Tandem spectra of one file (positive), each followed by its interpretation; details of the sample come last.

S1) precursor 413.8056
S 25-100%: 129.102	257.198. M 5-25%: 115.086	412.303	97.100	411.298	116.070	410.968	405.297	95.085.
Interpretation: Small ions: 116.070 C5H10NO2+, 115.086 C5H11N2O+, 97.100 C7H13+. Elutes at 402 s.

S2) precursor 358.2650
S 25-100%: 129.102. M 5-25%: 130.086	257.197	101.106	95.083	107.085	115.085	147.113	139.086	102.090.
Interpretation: Ion C18H36N3O4+, likely [M+H]+ of C18H35N3O4; structure open. A better scan would help confirm this. Confidence 0.89. Elutes at 402 s.
Possible structures for C18H35N3O4 [M+H]+ (probability): Leu-leu-leu, CC(C)CC(N)C(=O)NC(CC(C)C)C(=O)NC(CC(C)C)C(=O)O 0.14 | Ile-Ile-Ile, CCC(C)C(N)C(=O)NC(C(=O)NC(C(=O)O)C(C)CC)C(C)CC 0.03 | something else 0.83
Annotated peaks: m/z 147.113 C6H15N2O2+ | m/z 139.086 C7H11N2O+ | m/z 130.086 C6H12NO2+ | m/z 115.085 C5H11N2O+ | m/z 107.085 C8H11+ | m/z 102.090 C5H12NO+ | m/z 101.106 C5H13N2+ | m/z 95.083 C7H11+

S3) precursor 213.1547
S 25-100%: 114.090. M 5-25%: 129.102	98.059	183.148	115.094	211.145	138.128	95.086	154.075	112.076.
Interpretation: Small ions: 138.128 C9H16N+. Elutes at 403 s.

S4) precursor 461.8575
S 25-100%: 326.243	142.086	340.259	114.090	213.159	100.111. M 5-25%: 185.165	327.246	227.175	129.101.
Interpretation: Small ions: 100.111 C6H14N+. Elutes at 404 s.

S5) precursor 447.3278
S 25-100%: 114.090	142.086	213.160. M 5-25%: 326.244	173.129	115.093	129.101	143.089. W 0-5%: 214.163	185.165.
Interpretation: [M+H]+ of C25H42N4O3; a weak lead is CNC(C(=O)NC(C(=O)N(C)C(C(=O)NCCc1ccccc1)C(C)C)C(C)C)C(C)C or something close to it. A better scan would help confirm this. Confidence 0.51. Elutes at 404 s.
Possible structures for C25H42N4O3 [M+H]+ (probability): CNC(C(=O)NC(C(=O)N(C)C(C(=O)NCCc1ccccc1)C(C)C)C(C)C)C(C)C 0.32 | CC(C)C(N)C(=O)N(C)C(C(=O)N(C)C(C(=O)NCCc1ccccc1)C(C)C)C(C)C (in silico) 0.04 | something else 0.64
Annotated peaks: m/z 213.160 C11H21N2O2+ | m/z 185.165 C10H21N2O+ | m/z 173.129 C8H17N2O2+ | m/z 142.086 C7H12NO2+ | m/z 114.090 C6H12NO+

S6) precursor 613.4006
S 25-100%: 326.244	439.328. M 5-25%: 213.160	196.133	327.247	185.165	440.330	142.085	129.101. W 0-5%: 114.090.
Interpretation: Tentative composition C33H53N6O5+. Confidence 0.58. Elutes at 405 s.
Possible structures for C33H52N6O5 [M+H]+ (probability): CNC(C(=O)NC(C(=O)N(C)C(C(=O)N(C)C(C(=O)NCC(=O)c1c[nH]c2ccccc12)C(C)C)C(C)C)C(C)C)C(C)C (in silico) 0.12 | something else 0.88
Annotated peaks: m/z 213.160 C11H21N2O2+ | m/z 196.133 C11H18NO2+ | m/z 185.165 C10H21N2O+ | m/z 142.085 C7H12NO2+

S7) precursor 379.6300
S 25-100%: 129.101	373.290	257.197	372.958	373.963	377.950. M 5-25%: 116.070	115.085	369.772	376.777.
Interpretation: Small ions: 116.070 C5H10NO2+, 115.085 C5H11N2O+. Elutes at 406 s.

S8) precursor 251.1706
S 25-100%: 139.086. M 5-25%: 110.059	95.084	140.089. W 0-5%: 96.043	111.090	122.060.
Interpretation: Tentative formulas, best first: C9H23N4O4+, score 0.25. Elutes at 409 s.

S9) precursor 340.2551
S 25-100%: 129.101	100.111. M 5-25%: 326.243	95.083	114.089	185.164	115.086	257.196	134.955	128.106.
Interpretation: Tentative formulas, best first: C18H34N3O3+, score 0.11. Small ions: 115.086 C5H11N2O+, 100.111 C6H14N+. Elutes at 410 s.

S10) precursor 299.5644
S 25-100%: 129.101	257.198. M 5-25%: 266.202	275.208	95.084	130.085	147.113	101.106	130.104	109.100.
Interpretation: No confident match or formula. Elutes at 411 s.

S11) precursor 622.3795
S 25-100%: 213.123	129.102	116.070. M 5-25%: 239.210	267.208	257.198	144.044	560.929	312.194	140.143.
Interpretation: Small ions: 140.143 C9H18N+, 116.070 C5H10NO2+. Elutes at 411 s.

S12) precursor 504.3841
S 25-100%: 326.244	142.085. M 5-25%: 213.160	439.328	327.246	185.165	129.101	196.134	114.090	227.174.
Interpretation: No annotation. Elutes at 412 s.

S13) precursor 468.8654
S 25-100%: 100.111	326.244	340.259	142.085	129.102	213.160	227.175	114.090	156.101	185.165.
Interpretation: Small ions: 100.111 C6H14N+. Elutes at 412 s.

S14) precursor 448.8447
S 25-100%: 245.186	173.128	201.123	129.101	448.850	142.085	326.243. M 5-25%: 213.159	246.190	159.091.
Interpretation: Unassigned. Elutes at 413 s.

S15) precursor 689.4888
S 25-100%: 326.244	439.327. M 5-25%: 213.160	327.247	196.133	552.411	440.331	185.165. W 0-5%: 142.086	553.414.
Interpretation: Ion C37H65N6O6+, likely [M+H]+ of C37H64N6O6; structure open. Confidence 0.71. Elutes at 414 s.
Possible structures for C37H64N6O6 [M+H]+ (probability): CNC(C(=O)NC(C(=O)N(C)C(C(=O)N(C)C(C(=O)N(C)C(C(=O)NCCc1ccc(O)cc1)C(C)C)C(C)C)C(C)C)C(C)C)C(C)C 0.08 | CNC(C(=O)NC(C(=O)N(C)C(C(=O)N(C)C(C(=O)N(C)C(C(=O)NCC(O)c1ccccc1)C(C)C)C(C)C)C(C)C)C(C)C)C(C)C 0.07 | CNC(C(=O)NC(C(=O)N(C)C(C(=O)N(C)C(C(=O)N(C)C(C(=O)NCCc1ccccc1O)C(C)C)C(C)C)C(C)C)C(C)C)C(C)C (in silico) 0.05 | CNC(C(=O)NC(C(=O)N(C)C(C(=O)N(C)C(C(=O)N(C)C(C(=O)NCCc1cccc(O)c1)C(C)C)C(C)C)C(C)C)C(C)C)C(C)C (in silico) 0.03 | something else 0.77
Annotated peaks: m/z 213.160 C11H21N2O2+ | m/z 196.133 C11H18NO2+ | m/z 185.165 C10H21N2O+ | m/z 142.086 C7H12NO2+

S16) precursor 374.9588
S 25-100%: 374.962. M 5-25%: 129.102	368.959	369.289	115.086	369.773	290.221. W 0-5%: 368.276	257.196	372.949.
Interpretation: Small ions: 115.086 C5H11N2O+. Elutes at 415 s.

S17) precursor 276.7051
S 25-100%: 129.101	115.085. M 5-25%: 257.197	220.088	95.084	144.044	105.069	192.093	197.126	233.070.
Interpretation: No confident match or formula. Elutes at 416 s.

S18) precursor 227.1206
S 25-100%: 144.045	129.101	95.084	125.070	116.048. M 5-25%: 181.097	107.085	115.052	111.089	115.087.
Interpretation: Small ions: 115.087 C5H11N2O+. Elutes at 417 s.

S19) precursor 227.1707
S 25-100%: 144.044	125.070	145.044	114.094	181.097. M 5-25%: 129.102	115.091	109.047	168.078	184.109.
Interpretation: Unknown. Elutes at 420 s.

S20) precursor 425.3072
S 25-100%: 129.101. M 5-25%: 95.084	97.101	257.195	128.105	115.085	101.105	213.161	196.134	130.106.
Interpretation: Small ions: 115.085 C5H11N2O+, 101.105 C5H13N2+, 97.101 C7H13+. Elutes at 420 s.

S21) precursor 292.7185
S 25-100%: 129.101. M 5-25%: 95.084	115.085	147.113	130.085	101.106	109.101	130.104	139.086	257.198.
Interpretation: Unknown. Elutes at 421 s.

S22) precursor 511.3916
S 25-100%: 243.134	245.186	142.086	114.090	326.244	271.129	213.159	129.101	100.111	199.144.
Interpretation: Small ions: 100.111 C6H14N+. Elutes at 421 s.

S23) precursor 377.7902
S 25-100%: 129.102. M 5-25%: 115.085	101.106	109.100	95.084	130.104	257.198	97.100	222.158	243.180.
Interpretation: Small ions: 115.085 C5H11N2O+, 101.106 C5H13N2+, 97.100 C7H13+. Elutes at 422 s.

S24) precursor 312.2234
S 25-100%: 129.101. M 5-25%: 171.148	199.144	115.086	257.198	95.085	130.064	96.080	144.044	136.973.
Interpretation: Small ions: 115.086 C5H11N2O+. Elutes at 423 s.

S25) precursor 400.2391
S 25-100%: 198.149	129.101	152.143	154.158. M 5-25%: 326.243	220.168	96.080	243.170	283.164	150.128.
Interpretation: Small ions: 154.158 C10H20N+, 152.143 C10H18N+, 150.128 C10H16N+. Elutes at 424 s.

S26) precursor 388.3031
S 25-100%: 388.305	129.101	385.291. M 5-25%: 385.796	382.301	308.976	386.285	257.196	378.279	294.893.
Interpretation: No confident match or formula. Elutes at 424 s.

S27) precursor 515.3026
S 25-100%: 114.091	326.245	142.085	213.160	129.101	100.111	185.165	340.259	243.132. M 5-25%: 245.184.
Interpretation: Small ions: 100.111 C6H14N+. Elutes at 425 s.

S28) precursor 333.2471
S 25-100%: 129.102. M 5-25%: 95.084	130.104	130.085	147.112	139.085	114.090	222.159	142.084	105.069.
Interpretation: Unassigned. Elutes at 425 s.

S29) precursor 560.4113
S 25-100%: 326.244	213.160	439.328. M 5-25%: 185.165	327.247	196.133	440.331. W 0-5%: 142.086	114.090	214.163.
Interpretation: [M+H]+ of C31H53N5O4; a weak lead is CNC(C(=O)NC(C(=O)N(C)C(C(=O)N(C)C(C(=O)NCCc1ccccc1)C(C)C)C(C)C)C(C)C)C(C)C or something close to it. Class: Carboxylic acids and derivatives. Confidence 0.55. Elutes at 428 s.
Possible structures for C31H53N5O4 [M+H]+ (probability): CNC(C(=O)NC(C(=O)N(C)C(C(=O)N(C)C(C(=O)NCCc1ccccc1)C(C)C)C(C)C)C(C)C)C(C)C 0.55 | CC(C)C(N)C(=O)N(C)C(C(=O)N(C)C(C(=O)N(C)C(C(=O)NCCc1ccccc1)C(C)C)C(C)C)C(C)C (in silico) 0.04 | something else 0.41
Annotated peaks: m/z 213.160 C11H21N2O2+ | m/z 196.133 C11H18NO2+ | m/z 185.165 C10H21N2O+ | m/z 142.086 C7H12NO2+ | m/z 114.090 C6H12NO+

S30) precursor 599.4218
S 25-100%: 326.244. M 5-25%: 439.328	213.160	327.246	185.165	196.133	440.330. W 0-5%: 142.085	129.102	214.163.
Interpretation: [M+H]+ of C33H54N6O4; a weak lead is Rhabdopeptide I, CNC(C(=O)NC(C(=O)N(C)C(C(=O)N(C)C(C(=O)NCCc1c[nH]c2ccccc12)C(C)C)C(C)C)C(C)C)C(C)C or something close to it. Confidence 0.53. Elutes at 430 s.
Possible structures for C33H54N6O4 [M+H]+ (probability): Rhabdopeptide I, CNC(C(=O)NC(C(=O)N(C)C(C(=O)N(C)C(C(=O)NCCc1c[nH]c2ccccc12)C(C)C)C(C)C)C(C)C)C(C)C 0.53 | CC(C)C(N)C(=O)N(C)C(C(=O)N(C)C(C(=O)N(C)C(C(=O)NCCc1c[nH]c2ccccc12)C(C)C)C(C)C)C(C)C (in silico) 0.03 | something else 0.44
Annotated peaks: m/z 213.160 C11H21N2O2+ | m/z 196.133 C11H18NO2+ | m/z 185.165 C10H21N2O+

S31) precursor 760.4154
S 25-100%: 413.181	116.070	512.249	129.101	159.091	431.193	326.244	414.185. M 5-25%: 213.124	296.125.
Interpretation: Ion C37H58N7O10+, likely [M+H]+ of C37H57N7O10; structure open. A better scan would help confirm this. Confidence 0.72. Elutes at 432 s.
Annotated peaks: m/z 159.091 C10H11N2+ | m/z 116.070 C5H10NO2+

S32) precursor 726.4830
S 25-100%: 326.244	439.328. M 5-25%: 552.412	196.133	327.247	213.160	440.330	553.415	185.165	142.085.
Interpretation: Ion C39H64N7O6+, likely [M+H]+ of C39H63N7O6; structure open. Confidence 0.81. Elutes at 438 s.
Possible structures for C39H63N7O6 [M+H]+ (probability): CNC(C(=O)NC(C(=O)N(C)C(C(=O)N(C)C(C(=O)N(C)C(C(=O)NCC(=O)c1c[nH]c2ccccc12)C(C)C)C(C)C)C(C)C)C(C)C)C(C)C (in silico) 0.15 | CC(C)C(N)C(=O)N(C)C(C(=O)N(C)C(C(=O)N(C)C(C(=O)N(C)C(C(=O)NCC(=O)c1c[nH]c2ccccc12)C(C)C)C(C)C)C(C)C)C(C)C (in silico) 0.03 | something else 0.82
Annotated peaks: m/z 213.160 C11H21N2O2+ | m/z 196.133 C11H18NO2+ | m/z 185.165 C10H21N2O+ | m/z 142.085 C7H12NO2+

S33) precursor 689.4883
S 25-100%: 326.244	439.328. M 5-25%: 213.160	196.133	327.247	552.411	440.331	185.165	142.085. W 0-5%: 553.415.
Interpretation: Ion C37H65N6O6+, likely [M+H]+ of C37H64N6O6; structure open. Confidence 0.71. Elutes at 439 s.
Possible structures for C37H64N6O6 [M+H]+ (probability): CNC(C(=O)NC(C(=O)N(C)C(C(=O)N(C)C(C(=O)N(C)C(C(=O)NCCc1ccc(O)cc1)C(C)C)C(C)C)C(C)C)C(C)C)C(C)C 0.08 | CNC(C(=O)NC(C(=O)N(C)C(C(=O)N(C)C(C(=O)N(C)C(C(=O)NCC(O)c1ccccc1)C(C)C)C(C)C)C(C)C)C(C)C)C(C)C 0.07 | CNC(C(=O)NC(C(=O)N(C)C(C(=O)N(C)C(C(=O)N(C)C(C(=O)NCCc1ccccc1O)C(C)C)C(C)C)C(C)C)C(C)C)C(C)C (in silico) 0.05 | CNC(C(=O)NC(C(=O)N(C)C(C(=O)N(C)C(C(=O)N(C)C(C(=O)NCCc1cccc(O)c1)C(C)C)C(C)C)C(C)C)C(C)C)C(C)C (in silico) 0.03 | something else 0.77
Annotated peaks: m/z 213.160 C11H21N2O2+ | m/z 196.133 C11H18NO2+ | m/z 185.165 C10H21N2O+ | m/z 142.085 C7H12NO2+

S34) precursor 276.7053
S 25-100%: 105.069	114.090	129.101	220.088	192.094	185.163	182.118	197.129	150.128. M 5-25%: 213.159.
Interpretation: No annotation. Elutes at 440 s.

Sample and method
Organism or sample type: Photorhabdus or Xenorhabdus
Instrument: impact
Preparation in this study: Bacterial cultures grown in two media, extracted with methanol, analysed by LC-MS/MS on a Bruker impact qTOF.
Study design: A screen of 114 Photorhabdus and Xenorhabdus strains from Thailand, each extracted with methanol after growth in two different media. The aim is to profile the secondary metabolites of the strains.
Extract: methanol
Method: Bruker impact qTOF LC-MS/MS
Material: bacterial culture extract
Data set: PhotoXeno Thai screen
